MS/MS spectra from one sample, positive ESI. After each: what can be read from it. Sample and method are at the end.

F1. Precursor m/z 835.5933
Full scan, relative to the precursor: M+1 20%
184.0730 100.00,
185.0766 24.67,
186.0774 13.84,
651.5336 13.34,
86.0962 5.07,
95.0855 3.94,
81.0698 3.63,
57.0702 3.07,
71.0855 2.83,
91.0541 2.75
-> Ion formula probably C47H84N2O8P+. Observed at 985 s. Collision energy 27.5.
Assigned peaks: 86.0962 C5H12N+

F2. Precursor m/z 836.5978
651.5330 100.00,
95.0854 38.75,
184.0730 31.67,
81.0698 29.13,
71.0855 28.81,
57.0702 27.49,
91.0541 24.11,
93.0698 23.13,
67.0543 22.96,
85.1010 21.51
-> Low-mass fragments fit 95.0854 C7H11+, 93.0698 C7H9+, 91.0541 C7H7+, 85.1010 C6H13+, 81.0698 C6H9+, 71.0855 C5H11+, 67.0543 C5H7+, 57.0702 C4H9+. The spectrum may be mixed. Observed at 985 s. Collision energy 27.5.

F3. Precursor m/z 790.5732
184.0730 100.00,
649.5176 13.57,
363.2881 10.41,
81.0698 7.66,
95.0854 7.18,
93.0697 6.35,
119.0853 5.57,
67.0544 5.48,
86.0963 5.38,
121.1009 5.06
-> Likely the lipid PC O-38:7 (C46H80NO7P, [M+H]+). (p = 0.88) The spectrum may be mixed. Observed at 985 s. Collision energy 27.5.
Assigned peaks: 363.2881 C23H39O3+ | 121.1009 C9H13+ | 119.0853 C9H11+ | 95.0854 C7H11+ | 93.0697 C7H9+ | 86.0963 C5H12N+ | 81.0698 C6H9+ | 67.0544 C5H7+

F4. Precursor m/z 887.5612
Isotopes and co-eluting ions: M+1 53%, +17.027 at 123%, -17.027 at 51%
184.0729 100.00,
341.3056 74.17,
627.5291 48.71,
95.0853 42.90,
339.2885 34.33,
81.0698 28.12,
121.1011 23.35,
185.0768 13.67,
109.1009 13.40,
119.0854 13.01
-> Low-mass fragments fit 121.1011 C9H13+, 119.0854 C9H11+, 109.1009 C8H13+, 95.0853 C7H11+, 81.0698 C6H9+. Observed at 987 s. Collision energy 27.5.

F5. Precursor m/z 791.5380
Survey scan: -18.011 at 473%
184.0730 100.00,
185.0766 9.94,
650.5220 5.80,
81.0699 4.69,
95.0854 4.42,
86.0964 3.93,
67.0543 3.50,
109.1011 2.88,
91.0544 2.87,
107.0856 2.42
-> Ion formula probably C45H77NO8P+. What was isolated is the M+1 isotope of that ion. (p = 0.88). Observed at 990 s. Collision energy 27.5.

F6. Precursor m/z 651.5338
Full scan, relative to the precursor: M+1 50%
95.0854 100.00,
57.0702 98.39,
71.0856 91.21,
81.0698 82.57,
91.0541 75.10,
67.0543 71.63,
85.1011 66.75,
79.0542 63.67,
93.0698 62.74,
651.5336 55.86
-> Ion formula probably C43H71O4+. Observed at 991 s. Collision energy 27.5.
Assigned peaks: 651.5336 C43H71O4+ precursor | 95.0854 C7H11+ | 93.0698 C7H9+ | 91.0541 C7H7+ | 85.1011 C6H13+ | 81.0698 C6H9+ | 79.0542 C6H7+ | 71.0856 C5H11+ | 67.0543 C5H7+ | 57.0702 C4H9+

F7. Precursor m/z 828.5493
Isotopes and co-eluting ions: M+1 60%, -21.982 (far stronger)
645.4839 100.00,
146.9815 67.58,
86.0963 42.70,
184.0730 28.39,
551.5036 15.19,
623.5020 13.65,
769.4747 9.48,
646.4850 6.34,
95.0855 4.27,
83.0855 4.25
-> C46H80NNaO8P+; most likely C46H80NO8P as [M+Na]+. No structure assigned. Likely class: Glycerophospholipids. (p = 0.82). Observed at 991 s. Collision energy 27.5.
Assigned peaks: 769.4747 C43H71NaO8P+ (loss of C3H9N) | 551.5036 C35H67O4+ | 146.9815 C2H5NaO4P+ | 95.0855 C7H11+ | 86.0963 C5H12N+ | 83.0855 C6H11+

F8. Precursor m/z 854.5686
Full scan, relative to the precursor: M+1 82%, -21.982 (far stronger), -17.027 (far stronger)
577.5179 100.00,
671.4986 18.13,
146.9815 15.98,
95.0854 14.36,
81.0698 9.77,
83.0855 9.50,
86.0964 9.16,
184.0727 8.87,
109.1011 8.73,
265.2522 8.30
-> Ion formula probably C48H82NNaO8P+. (p = 0.52). Observed at 992 s. Collision energy 27.5.
Assigned peaks: 265.2522 C18H33O+ | 146.9815 C2H5NaO4P+ | 109.1011 C8H13+ | 95.0854 C7H11+ | 86.0964 C5H12N+ | 83.0855 C6H11+ | 81.0698 C6H9+

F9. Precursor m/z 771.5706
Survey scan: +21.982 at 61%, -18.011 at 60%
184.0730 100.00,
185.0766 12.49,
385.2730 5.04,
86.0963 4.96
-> The ion is C43H81NO8P+. What was isolated is the M+1 isotope of that ion. (p = 0.97). Observed at 992 s. Collision energy 27.5.

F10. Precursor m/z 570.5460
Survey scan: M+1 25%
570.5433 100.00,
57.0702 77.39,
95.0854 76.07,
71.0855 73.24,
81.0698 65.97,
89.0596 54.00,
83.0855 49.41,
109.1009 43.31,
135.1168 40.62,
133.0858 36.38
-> Low-mass fragments fit 135.1168 C10H15+, 133.0858 C6H13O3+, 109.1009 C8H13+, 95.0854 C7H11+, 89.0596 C4H9O2+, 83.0855 C6H11+, 81.0698 C6H9+, 71.0855 C5H11+, 57.0702 C4H9+. Observed at 993 s. Collision energy 27.5.

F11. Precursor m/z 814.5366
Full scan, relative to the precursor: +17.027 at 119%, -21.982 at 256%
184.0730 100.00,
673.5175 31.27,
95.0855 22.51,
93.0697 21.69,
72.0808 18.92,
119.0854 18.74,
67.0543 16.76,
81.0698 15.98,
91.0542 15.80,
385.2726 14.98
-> Ion formula probably C45H78NNaO8P+. Likely class: Glycerophospholipids. Another ion of the same compound would help confirm this. (p = 0.85). Observed at 993 s. Collision energy 27.5.
Assigned peaks: 385.2726 C25H37O3+ | 119.0854 C9H11+ | 95.0855 C7H11+ | 93.0697 C7H9+ | 91.0542 C7H7+ | 81.0698 C6H9+ | 72.0808 C4H10N+ | 67.0543 C5H7+

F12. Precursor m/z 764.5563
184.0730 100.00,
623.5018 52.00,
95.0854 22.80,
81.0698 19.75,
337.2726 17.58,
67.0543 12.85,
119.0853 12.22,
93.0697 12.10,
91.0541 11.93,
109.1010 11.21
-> Ion formula probably C44H79NO7P+. (p = 0.68) The spectrum may be mixed. Observed at 993 s. Collision energy 27.5.
Assigned peaks: 337.2726 C21H37O3+ | 119.0853 C9H11+ | 109.1010 C8H13+ | 95.0854 C7H11+ | 93.0697 C7H9+ | 91.0541 C7H7+ | 81.0698 C6H9+ | 67.0543 C5H7+

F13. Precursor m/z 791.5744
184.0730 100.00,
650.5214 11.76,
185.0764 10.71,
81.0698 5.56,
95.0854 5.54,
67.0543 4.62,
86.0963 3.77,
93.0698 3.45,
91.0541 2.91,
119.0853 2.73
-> Ion formula probably C46H81NO7P+. What was isolated is the M+1 isotope of that ion. (p = 0.72) The spectrum may be mixed. Observed at 994 s. Collision energy 27.5.

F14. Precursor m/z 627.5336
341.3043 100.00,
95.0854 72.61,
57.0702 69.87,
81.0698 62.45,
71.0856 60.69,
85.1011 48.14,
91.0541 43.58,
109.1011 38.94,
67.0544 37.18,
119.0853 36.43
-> Ion formula probably C41H71O4+. (p = 0.51). Observed at 995 s. Collision energy 27.5.
Assigned peaks: 341.3043 C21H41O3+ | 119.0853 C9H11+ | 109.1011 C8H13+ | 95.0854 C7H11+ | 91.0541 C7H7+ | 85.1011 C6H13+ | 81.0698 C6H9+ | 71.0856 C5H11+ | 67.0544 C5H7+ | 57.0702 C4H9+

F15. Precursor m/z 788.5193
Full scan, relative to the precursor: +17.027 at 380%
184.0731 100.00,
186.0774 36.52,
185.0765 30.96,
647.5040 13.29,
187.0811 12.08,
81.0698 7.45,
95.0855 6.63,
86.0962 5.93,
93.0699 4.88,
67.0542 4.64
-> The ion is C45H75NO8P+. This scan alone may not settle the call. (p = 0.94). Observed at 995 s. Collision energy 27.5.
Assigned peaks: 647.5040 C43H67O4+ | 95.0855 C7H11+ | 93.0699 C7H9+ | 86.0962 C5H12N+ | 81.0698 C6H9+ | 67.0542 C5H7+

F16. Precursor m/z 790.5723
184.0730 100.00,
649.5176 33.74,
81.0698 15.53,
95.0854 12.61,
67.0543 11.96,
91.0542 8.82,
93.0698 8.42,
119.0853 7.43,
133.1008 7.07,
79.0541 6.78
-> Ion formula probably C46H81NO7P+. (p = 0.81) The spectrum may be mixed. Observed at 997 s. Collision energy 27.5.
Assigned peaks: 133.1008 C10H13+ | 119.0853 C9H11+ | 95.0854 C7H11+ | 93.0698 C7H9+ | 91.0542 C7H7+ | 81.0698 C6H9+ | 79.0541 C6H7+ | 67.0543 C5H7+

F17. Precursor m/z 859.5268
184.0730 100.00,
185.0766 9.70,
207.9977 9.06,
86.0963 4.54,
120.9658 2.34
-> The ion is C46H78NNaO10P+. What was isolated is the M+1 isotope of that ion. (p = 0.92) The spectrum may be mixed. Observed at 997 s. Collision energy 27.5.

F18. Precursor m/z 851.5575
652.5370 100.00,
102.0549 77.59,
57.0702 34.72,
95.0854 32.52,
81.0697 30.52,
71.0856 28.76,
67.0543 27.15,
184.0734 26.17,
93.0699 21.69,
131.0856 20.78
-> Ion formula probably C47H81NO10P+. What was isolated is the M+1 isotope of that ion. (p = 0.57). Observed at 997 s. Collision energy 27.5.

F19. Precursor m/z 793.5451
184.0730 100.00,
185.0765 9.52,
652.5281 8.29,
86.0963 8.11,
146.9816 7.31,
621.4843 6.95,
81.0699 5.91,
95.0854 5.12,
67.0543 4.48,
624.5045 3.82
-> Low-mass fragments fit 95.0854 C7H11+, 86.0963 C5H12N+, 81.0699 C6H9+. Observed at 1000 s. Collision energy 27.5.

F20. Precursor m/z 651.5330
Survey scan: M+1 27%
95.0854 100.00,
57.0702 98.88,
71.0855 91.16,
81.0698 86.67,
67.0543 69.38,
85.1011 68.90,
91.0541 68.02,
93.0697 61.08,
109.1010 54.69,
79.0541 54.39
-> Ion formula probably C43H71O4+. Observed at 1002 s. Collision energy 27.5.
Assigned peaks: 109.1010 C8H13+ | 95.0854 C7H11+ | 93.0697 C7H9+ | 91.0541 C7H7+ | 85.1011 C6H13+ | 81.0698 C6H9+ | 79.0541 C6H7+ | 71.0855 C5H11+ | 67.0543 C5H7+ | 57.0702 C4H9+

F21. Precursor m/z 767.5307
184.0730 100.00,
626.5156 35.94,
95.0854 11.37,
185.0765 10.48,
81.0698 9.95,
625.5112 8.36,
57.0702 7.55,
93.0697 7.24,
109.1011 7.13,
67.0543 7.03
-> Low-mass fragments fit 109.1011 C8H13+, 95.0854 C7H11+, 93.0697 C7H9+, 81.0698 C6H9+, 67.0543 C5H7+, 57.0702 C4H9+. Observed at 1003 s. Collision energy 27.5.

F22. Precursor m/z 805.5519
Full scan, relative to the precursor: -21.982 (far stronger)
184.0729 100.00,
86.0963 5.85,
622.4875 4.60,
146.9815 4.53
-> Ion formula probably C44H80NNaO8P+. What was isolated is the M+1 isotope of that ion. (p = 0.81). Observed at 1004 s. Collision energy 27.5.

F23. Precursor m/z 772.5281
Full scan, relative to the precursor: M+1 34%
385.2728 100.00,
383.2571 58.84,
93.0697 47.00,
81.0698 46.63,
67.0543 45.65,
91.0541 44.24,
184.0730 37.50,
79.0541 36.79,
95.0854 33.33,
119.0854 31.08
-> Ion formula probably C45H75NO7P+. (p = 0.88). Observed at 1005 s. Collision energy 27.5.
Assigned peaks: 385.2728 C25H37O3+ | 383.2571 C25H35O3+ | 119.0854 C9H11+ | 95.0854 C7H11+ | 93.0697 C7H9+ | 91.0541 C7H7+ | 81.0698 C6H9+ | 79.0541 C6H7+ | 67.0543 C5H7+

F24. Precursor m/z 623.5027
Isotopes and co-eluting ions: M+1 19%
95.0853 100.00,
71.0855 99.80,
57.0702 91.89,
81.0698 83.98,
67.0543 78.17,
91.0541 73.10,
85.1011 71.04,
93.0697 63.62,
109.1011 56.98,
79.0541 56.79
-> Ion formula probably C41H67O4+. Observed at 1005 s. Collision energy 27.5.
Assigned peaks: 109.1011 C8H13+ | 95.0853 C7H11+ | 93.0697 C7H9+ | 91.0541 C7H7+ | 85.1011 C6H13+ | 81.0698 C6H9+ | 79.0541 C6H7+ | 71.0855 C5H11+ | 67.0543 C5H7+ | 57.0702 C4H9+

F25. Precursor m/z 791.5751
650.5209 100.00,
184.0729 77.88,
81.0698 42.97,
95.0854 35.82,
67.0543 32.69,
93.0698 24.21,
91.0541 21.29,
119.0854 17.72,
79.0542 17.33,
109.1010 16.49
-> Low-mass fragments fit 119.0854 C9H11+, 109.1010 C8H13+, 95.0854 C7H11+, 93.0698 C7H9+, 91.0541 C7H7+, 81.0698 C6H9+, 79.0542 C6H7+, 67.0543 C5H7+. The spectrum may be mixed. Observed at 1005 s. Collision energy 27.5.

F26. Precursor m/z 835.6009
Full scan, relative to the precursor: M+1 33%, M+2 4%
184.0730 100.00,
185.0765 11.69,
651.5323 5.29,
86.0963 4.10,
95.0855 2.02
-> Likely the lipid PC 40:6 (C48H84NO8P, [M+H]+). What was isolated is the M+1 isotope of that ion. (p = 0.89). Observed at 1007 s. Collision energy 27.5.

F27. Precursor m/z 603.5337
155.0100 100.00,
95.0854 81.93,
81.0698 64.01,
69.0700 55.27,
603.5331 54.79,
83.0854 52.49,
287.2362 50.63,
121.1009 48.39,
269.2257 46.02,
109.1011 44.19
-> The ion is C39H71O4+. (p = 1.00). Observed at 1007 s. Collision energy 27.5.
Assigned peaks: 603.5331 C39H71O4+ precursor | 287.2362 C20H31O+ | 269.2257 C20H29+ | 121.1009 C9H13+ | 109.1011 C8H13+ | 95.0854 C7H11+ | 83.0854 C6H11+ | 81.0698 C6H9+ | 69.0700 C5H9+

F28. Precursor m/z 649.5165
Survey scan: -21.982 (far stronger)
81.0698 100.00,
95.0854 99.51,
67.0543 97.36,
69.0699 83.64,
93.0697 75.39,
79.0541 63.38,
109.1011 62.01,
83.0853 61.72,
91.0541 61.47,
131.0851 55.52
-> C43H69O4+; most likely C43H70O5 as [M+H-H2O]+. No structure assigned. (p = 0.88). Observed at 1010 s. Collision energy 27.5.
Assigned peaks: 131.0851 C10H11+ | 109.1011 C8H13+ | 95.0854 C7H11+ | 93.0697 C7H9+ | 91.0541 C7H7+ | 83.0853 C6H11+ | 81.0698 C6H9+ | 79.0541 C6H7+ | 69.0699 C5H9+ | 67.0543 C5H7+

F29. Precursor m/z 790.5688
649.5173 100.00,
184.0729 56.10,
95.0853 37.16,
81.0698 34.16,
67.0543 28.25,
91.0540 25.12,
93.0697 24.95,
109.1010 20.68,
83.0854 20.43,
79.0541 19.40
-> Low-mass fragments fit 109.1010 C8H13+, 95.0853 C7H11+, 93.0697 C7H9+, 91.0540 C7H7+, 83.0854 C6H11+, 81.0698 C6H9+, 79.0541 C6H7+, 67.0543 C5H7+. The spectrum may be mixed. Observed at 1010 s. Collision energy 27.5.

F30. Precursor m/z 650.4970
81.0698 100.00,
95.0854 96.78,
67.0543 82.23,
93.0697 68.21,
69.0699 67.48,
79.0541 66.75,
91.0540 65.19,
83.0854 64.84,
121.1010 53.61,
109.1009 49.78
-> Ranked ion formulas (unconfirmed): C38H68NO7+ 0.84. If C38H68NO7+: fragment formulas: 121.1010 C9H13+, 109.1009 C8H13+, 95.0854 C7H11+, 93.0697 C7H9+, 91.0540 C7H7+, 83.0854 C6H11+, 81.0698 C6H9+, 79.0541 C6H7+, 69.0699 C5H9+, 67.0543 C5H7+. Observed at 1012 s. Collision energy 27.5.

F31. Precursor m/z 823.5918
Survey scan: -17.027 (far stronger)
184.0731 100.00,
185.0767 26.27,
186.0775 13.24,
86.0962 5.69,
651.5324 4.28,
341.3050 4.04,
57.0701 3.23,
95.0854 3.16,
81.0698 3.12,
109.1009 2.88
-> Likely the lipid PC 38:6 (C46H80NO8P, [M+NH4]+). (p = 0.82). Observed at 1012 s. Collision energy 27.5.
Assigned peaks: 341.3050 C21H41O3+ | 86.0962 C5H12N+

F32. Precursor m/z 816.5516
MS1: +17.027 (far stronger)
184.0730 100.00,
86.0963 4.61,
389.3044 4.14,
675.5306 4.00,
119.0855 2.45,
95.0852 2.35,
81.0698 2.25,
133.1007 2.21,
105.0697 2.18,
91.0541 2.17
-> The ion is C47H79NO8P+. This scan alone may not settle the call. (p = 0.94). Observed at 1013 s. Collision energy 27.5.
Assigned peaks: 389.3044 C25H41O3+ | 86.0963 C5H12N+

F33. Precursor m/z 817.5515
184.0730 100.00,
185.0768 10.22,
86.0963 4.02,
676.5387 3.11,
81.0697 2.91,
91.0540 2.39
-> Ion formula probably C47H79NO8P+. Observed at 1014 s. Collision energy 27.5.

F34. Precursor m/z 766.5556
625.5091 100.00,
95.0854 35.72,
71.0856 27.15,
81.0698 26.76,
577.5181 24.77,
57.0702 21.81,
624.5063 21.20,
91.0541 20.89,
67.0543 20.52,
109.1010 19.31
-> Ion formula probably C40H81NO10P+. (p = 0.59) The spectrum may be mixed. Observed at 1017 s. Collision energy 27.5.
Assigned peaks: 577.5181 C37H69O4+ | 109.1010 C8H13+ | 95.0854 C7H11+ | 91.0541 C7H7+ | 81.0698 C6H9+ | 71.0856 C5H11+ | 67.0543 C5H7+ | 57.0702 C4H9+

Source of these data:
MS platform: Thermo Q Exactive Orbitrap
Run type: pooled QC
Method: positive mode
Sample: genotype: WT; treatment: Control Diet; chromatography: Reversed phase; Imtakt Cadenza CD-C18 (150 x 2.1mm, 3um)
Project: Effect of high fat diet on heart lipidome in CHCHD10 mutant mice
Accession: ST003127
